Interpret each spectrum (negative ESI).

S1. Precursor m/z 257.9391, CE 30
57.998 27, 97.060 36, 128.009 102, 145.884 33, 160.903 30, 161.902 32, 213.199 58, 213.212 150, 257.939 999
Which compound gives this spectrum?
Reads as inorganic or metal-containing ion. This scan alone may not settle the call. Confidence 0.78. It comes off at 0.0 min.

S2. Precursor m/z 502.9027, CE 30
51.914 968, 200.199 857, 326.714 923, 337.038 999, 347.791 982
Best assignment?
Reads as inorganic or metal-containing ion. Confidence 0.65. It comes off at 0.0 min.

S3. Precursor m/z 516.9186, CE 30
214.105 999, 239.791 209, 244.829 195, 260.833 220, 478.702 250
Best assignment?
Reads as inorganic or metal-containing ion. Confidence 0.65. It comes off at 0.1 min.

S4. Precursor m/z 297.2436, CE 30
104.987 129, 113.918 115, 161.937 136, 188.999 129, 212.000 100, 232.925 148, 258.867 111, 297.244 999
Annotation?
Ion formula probably C18H33O3-. This scan alone may not settle the call. The spectrum may be mixed. It comes off at 0.1 min.

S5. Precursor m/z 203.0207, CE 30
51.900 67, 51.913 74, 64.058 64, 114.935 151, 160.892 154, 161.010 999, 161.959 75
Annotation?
Losses from the precursor: C2H2O to 161.010. Candidate ion formulas, none certain: C8H11O2S2-, score 0.23. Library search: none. The spectrum may be mixed. It comes off at 0.1 min.

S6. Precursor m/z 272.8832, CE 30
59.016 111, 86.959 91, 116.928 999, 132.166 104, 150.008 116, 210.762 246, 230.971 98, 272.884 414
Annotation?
Reads as inorganic or metal-containing ion. Confidence 0.65. It comes off at 0.1 min.

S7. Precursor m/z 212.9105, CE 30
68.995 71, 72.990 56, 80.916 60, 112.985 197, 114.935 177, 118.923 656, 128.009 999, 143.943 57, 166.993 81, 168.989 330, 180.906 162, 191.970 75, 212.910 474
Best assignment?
Reads as inorganic or metal-containing ion. This scan alone may not settle the call. Confidence 0.78. The spectrum may be mixed. It comes off at 0.2 min.

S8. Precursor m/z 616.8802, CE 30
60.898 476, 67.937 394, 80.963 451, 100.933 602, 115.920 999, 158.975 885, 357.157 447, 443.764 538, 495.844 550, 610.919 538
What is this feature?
Reads as inorganic or metal-containing ion. Confidence 0.65. It comes off at 0.2 min.

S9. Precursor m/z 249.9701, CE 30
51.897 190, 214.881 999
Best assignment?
Reads as inorganic or metal-containing ion. This scan alone may not settle the call. Confidence 0.78. The spectrum may be mixed. It comes off at 0.3 min.

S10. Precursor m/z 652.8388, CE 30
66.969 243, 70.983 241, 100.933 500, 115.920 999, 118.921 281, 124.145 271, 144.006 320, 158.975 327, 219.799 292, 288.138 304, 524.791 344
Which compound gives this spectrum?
Reads as inorganic or metal-containing ion. Confidence 0.65. It comes off at 0.4 min.

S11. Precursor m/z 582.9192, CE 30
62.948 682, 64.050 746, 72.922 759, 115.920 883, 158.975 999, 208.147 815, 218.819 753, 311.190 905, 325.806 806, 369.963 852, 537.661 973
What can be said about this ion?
Reads as inorganic or metal-containing ion. Confidence 0.65. It comes off at 0.4 min.

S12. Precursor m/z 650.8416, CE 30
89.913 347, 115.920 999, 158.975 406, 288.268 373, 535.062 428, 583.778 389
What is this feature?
Reads as inorganic or metal-containing ion. Confidence 0.65. It comes off at 0.4 min.

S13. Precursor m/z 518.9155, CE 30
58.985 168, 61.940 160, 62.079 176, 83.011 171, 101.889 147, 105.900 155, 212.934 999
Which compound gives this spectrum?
Reads as inorganic or metal-containing ion. Confidence 0.65. It comes off at 0.4 min.

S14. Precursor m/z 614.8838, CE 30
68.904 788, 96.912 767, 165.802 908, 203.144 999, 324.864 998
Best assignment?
Reads as inorganic or metal-containing ion. Confidence 0.65. It comes off at 0.4 min.

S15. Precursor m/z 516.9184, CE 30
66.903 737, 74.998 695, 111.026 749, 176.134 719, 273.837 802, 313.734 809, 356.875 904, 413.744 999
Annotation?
Reads as inorganic or metal-containing ion. Confidence 0.65. It comes off at 0.4 min.

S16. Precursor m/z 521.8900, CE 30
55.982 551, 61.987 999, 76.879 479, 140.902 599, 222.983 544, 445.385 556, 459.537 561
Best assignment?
Reads as inorganic or metal-containing ion. Confidence 0.65. It comes off at 0.4 min.

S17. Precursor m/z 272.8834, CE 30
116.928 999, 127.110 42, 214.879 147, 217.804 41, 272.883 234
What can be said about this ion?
Reads as inorganic or metal-containing ion. Confidence 0.65. It comes off at 0.5 min.

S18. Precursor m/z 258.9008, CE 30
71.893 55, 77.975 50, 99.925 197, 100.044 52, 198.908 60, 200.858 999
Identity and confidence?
Reads as inorganic or metal-containing ion. Confidence 0.65. It comes off at 0.5 min.

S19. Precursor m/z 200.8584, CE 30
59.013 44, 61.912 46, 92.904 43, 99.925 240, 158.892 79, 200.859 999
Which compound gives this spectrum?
Reads as inorganic or metal-containing ion. Confidence 0.65. It comes off at 0.5 min.

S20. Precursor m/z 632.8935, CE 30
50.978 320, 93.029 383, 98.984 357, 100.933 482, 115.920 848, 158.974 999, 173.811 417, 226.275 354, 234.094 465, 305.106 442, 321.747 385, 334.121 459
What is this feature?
Reads as inorganic or metal-containing ion. Confidence 0.65. It comes off at 0.5 min.

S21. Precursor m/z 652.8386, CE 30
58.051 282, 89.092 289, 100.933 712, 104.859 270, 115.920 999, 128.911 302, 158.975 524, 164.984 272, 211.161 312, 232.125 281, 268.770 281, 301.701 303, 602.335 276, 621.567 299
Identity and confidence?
Reads as inorganic or metal-containing ion. Confidence 0.65. It comes off at 0.5 min.

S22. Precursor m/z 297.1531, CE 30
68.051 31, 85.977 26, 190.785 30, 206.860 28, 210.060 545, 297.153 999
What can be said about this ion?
Candidate ion formulas, none certain: C17H18FN4-, score 0.13. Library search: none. It comes off at 0.5 min.

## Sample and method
Acquired on: Thermo Q Exactive HF-X Orbitrap
Preparation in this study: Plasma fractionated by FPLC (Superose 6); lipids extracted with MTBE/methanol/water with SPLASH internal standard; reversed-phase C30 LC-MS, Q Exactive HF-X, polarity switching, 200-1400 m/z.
Method: reversed phase C30, polarity switching
Run type: pooled QC
This injection: sample source: Plasma VLDL Fraction; sec fraction: QC Pool; chromatography: Reversed phase; Thermo Accucore C30 (150 x 2.1 mm, 2.6 µm)
Title: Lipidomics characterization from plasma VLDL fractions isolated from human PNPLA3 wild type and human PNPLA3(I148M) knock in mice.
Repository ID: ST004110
